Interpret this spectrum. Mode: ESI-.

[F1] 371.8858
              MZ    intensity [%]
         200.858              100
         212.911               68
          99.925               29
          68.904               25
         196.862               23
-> Likely inorganic or metal-containing ion. Estimated probability 0.80. RT 3.6 min. Energy setting: 21.5.

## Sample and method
Species: Solanum lycopersicum
MS platform: Thermo Q Exactive Plus Orbitrap
Treatment: hypoxia (48 h waterlogging)
Method: C30 reversed phase, negative mode
Material: roots
Strain: Moneymaker
Extract: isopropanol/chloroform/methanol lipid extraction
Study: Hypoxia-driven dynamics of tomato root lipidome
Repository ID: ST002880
